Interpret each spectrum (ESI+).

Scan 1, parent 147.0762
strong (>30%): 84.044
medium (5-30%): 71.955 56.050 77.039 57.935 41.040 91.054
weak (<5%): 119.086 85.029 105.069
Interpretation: Tentatively Glutamine, NC(=O)CCC(N)C(=O)O (C5H10N2O3, [M+H]+). This spectrum alone may not be enough to confirm it.
Structure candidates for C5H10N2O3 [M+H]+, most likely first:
  Glutamine, NC(=O)CCC(N)C(=O)O: 0.58
  something else: 0.42
Peak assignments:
  41.040 = C3H5+
  56.050 = C3H6N+ (loss of C2H5NO3)
  84.044 = C4H6NO+ (loss of CH5NO2)

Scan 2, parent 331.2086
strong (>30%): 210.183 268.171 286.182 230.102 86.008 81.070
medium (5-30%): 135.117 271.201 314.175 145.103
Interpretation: By mass alone: 135.117 C10H15+, 81.070 C6H9+.

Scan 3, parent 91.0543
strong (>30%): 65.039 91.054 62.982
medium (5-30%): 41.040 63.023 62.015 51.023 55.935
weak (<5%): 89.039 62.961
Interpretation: Tentative composition C7H7+. This spectrum alone may not be enough to confirm it.
Peak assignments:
  51.023 = C4H3+ (loss of C3H4)
  63.023 = C5H3+ (loss of C2H4)
  65.039 = C5H5+ (loss of C2H2)
  91.054 = precursor

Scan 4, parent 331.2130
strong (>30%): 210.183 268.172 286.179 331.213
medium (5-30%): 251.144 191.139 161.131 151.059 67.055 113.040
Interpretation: By mass alone: 67.055 C5H7+.

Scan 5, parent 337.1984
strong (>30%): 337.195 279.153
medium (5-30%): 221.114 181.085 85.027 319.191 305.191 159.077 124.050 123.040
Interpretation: Formula candidates: C14H29N2O7+ (score 0.11, explains 54%).

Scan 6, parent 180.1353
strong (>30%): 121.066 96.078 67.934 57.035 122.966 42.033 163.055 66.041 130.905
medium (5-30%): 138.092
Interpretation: By mass alone: 42.033 C2H4N+.

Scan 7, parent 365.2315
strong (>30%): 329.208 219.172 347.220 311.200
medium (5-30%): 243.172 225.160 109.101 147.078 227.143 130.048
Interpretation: Tentatively Tetrahydrocortisone, CC12CCC(O)CC1CCC1C2C(=O)CC2(C)C1CCC2(O)C(=O)CO or a related isomer (C21H32O5, [M+H]+).
Structure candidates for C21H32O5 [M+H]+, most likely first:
  Tetrahydrocortisone, CC12CCC(O)CC1CCC1C2C(=O)CC2(C)C1CCC2(O)C(=O)CO: 0.41
  18-Hydroxy-11-dehydrotetrahydrocorticosterone, CC12CCC(O)CC1CCC1C2C(=O)CC2(CO)C(C(=O)CO)CCC12: 0.09
  CC12C=CC(=O)CC1CCC1C2CCC2(C)C1C(O)CC2(O)C(O)CO: 0.04
  CC12C(=CC(=O)CC1O)CCC1C2CCC2(C)C1CCC2(O)C(O)CO: 0.04
  something else: 0.42
Peak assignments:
  109.101 = C8H13+
  311.200 = C21H27O2+ (loss of 3 H2O)
  329.208 = C21H29O3+ (loss of 2 H2O)
  347.220 = C21H31O4+ (loss of H2O)

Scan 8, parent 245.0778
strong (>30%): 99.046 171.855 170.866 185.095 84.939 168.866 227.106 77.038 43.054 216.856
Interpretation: By mass alone: 43.054 C3H7+.

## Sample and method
Sample origin: Homo sapiens
MS platform: 6545 Q-TOF LC/MS
Project: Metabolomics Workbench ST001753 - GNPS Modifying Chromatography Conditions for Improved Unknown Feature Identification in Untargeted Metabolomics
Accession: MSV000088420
